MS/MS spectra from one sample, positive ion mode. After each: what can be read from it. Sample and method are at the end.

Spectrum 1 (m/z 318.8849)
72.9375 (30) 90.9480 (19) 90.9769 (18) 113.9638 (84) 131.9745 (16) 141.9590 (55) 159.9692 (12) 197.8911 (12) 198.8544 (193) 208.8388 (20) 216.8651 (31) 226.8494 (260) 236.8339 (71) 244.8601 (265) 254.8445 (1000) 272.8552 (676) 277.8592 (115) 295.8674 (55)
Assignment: Likely inorganic or metal-containing ion. Eluted at 2.8 min.

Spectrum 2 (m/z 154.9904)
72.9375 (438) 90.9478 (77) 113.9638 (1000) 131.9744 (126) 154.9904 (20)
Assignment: Likely inorganic or metal-containing ion. Eluted at 2.8 min.

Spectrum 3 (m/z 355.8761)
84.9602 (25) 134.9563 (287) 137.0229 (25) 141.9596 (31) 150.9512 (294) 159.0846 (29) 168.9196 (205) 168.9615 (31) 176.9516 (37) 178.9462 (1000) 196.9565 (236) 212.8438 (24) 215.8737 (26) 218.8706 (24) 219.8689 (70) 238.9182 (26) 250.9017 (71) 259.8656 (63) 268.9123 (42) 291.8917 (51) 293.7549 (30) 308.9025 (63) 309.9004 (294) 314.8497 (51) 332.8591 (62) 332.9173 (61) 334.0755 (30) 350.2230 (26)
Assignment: Likely inorganic or metal-containing ion. Eluted at 2.8 min.

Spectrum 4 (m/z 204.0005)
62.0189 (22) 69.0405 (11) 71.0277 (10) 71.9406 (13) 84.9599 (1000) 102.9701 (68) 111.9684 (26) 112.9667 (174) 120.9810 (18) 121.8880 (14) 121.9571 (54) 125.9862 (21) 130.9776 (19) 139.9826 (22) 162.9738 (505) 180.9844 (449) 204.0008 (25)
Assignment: Likely inorganic or metal-containing ion. Eluted at 2.8 min.

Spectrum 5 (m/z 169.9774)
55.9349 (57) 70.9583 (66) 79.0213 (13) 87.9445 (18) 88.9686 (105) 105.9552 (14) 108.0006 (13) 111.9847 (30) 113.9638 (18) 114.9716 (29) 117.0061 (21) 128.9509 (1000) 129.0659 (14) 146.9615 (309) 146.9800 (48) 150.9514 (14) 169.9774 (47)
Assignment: Likely inorganic or metal-containing ion. Eluted at 2.8 min.

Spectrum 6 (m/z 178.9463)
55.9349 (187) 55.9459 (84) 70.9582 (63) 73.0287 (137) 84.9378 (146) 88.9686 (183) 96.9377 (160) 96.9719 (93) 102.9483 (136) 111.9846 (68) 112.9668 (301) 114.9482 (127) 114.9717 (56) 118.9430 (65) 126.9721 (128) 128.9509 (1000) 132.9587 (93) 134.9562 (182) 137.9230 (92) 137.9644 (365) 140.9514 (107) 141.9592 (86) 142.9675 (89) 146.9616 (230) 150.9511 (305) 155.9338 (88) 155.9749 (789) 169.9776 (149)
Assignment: Likely inorganic or metal-containing ion. Eluted at 2.8 min.

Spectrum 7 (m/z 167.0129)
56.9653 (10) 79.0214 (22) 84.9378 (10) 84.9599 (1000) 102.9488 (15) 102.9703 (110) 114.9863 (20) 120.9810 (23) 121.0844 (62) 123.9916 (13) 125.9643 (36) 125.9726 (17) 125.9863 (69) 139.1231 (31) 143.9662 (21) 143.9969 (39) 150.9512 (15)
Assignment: Likely inorganic or metal-containing ion. Eluted at 2.8 min.

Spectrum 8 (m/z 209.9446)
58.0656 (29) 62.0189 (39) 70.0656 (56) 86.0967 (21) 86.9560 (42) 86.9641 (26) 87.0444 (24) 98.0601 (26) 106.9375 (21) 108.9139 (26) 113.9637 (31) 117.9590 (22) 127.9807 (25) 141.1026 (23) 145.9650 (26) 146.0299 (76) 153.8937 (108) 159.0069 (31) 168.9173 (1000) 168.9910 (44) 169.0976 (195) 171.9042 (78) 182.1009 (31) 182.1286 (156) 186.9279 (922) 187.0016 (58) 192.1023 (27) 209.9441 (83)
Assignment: Likely inorganic or metal-containing ion. Eluted at 2.9 min.

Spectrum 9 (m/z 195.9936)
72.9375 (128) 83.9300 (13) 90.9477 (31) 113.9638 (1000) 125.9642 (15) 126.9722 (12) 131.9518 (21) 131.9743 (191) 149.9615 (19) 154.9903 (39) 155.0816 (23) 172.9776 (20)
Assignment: Likely inorganic or metal-containing ion. Eluted at 2.9 min.

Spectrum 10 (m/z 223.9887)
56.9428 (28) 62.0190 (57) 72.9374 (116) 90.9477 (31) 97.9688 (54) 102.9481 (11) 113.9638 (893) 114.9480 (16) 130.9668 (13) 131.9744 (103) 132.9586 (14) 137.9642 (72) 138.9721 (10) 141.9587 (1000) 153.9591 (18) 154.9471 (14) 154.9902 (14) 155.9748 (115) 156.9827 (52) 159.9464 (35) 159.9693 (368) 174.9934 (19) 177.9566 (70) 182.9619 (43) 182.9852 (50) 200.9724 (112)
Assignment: Likely inorganic or metal-containing ion. Eluted at 2.9 min.

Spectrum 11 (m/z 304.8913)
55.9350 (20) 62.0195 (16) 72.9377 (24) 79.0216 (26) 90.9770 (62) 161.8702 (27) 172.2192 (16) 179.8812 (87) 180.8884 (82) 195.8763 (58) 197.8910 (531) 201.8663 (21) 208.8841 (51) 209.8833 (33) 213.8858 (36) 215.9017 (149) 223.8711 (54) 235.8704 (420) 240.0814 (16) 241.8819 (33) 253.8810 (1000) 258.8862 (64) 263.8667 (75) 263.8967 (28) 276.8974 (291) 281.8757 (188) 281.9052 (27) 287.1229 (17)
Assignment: Likely inorganic or metal-containing ion. Eluted at 2.9 min.

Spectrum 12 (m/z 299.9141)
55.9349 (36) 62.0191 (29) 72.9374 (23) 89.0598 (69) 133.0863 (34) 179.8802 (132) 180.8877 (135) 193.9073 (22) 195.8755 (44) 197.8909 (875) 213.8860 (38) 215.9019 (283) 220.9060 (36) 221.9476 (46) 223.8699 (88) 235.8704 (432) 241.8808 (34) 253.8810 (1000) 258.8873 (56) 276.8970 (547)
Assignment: Likely inorganic or metal-containing ion. Eluted at 3.0 min.

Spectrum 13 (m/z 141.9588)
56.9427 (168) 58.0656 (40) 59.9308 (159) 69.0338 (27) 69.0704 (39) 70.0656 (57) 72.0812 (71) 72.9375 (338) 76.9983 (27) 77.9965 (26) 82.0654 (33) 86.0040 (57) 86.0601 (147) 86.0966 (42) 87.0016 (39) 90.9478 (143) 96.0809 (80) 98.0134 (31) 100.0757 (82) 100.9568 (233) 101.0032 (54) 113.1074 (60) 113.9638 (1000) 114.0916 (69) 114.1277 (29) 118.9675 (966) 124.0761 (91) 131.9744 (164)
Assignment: Likely inorganic or metal-containing ion. Eluted at 3.0 min.

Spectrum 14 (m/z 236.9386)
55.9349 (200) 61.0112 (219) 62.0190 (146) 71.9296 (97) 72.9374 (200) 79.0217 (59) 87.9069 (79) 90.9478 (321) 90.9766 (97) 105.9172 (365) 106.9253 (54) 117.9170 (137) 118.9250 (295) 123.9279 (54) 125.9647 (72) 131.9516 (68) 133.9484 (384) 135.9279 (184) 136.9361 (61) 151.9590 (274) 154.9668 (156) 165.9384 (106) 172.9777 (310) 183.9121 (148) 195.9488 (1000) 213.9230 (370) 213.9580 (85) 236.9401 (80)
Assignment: Likely inorganic or metal-containing ion. Eluted at 3.0 min.

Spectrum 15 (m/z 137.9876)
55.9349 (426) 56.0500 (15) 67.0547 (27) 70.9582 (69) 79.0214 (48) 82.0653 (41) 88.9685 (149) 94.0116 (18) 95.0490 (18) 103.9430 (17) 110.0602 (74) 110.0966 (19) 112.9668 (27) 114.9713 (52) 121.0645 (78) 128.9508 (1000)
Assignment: Likely inorganic or metal-containing ion. Eluted at 3.1 min.

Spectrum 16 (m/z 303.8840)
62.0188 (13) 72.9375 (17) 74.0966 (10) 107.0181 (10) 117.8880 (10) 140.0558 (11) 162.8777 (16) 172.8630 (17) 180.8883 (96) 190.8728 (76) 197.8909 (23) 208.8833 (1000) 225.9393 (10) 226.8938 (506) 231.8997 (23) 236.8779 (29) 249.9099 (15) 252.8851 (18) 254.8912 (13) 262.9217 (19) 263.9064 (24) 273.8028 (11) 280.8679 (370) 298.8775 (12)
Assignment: Likely inorganic or metal-containing ion. Eluted at 3.2 min.

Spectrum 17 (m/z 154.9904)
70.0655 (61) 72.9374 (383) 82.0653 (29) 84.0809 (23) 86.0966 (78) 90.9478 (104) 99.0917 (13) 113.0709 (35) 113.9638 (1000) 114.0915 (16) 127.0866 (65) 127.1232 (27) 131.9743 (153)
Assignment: Likely inorganic or metal-containing ion. Eluted at 3.7 min.

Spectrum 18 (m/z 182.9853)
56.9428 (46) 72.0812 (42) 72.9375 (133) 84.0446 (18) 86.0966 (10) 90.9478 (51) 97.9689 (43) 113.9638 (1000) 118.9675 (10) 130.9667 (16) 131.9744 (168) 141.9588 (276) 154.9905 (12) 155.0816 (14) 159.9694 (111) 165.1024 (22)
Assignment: Likely inorganic or metal-containing ion. Eluted at 4.2 min.

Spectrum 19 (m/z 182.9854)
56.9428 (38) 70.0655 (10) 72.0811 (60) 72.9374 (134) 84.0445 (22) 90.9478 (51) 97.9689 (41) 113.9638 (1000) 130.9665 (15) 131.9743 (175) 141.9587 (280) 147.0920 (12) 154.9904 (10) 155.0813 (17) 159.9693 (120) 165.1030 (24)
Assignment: Likely inorganic or metal-containing ion. Eluted at 4.8 min.

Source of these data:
Mass spectrometer: Q Exactive
Method: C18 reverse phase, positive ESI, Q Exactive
Run type: blank
Dataset: Bacteroides thetaiotaomicron
Repository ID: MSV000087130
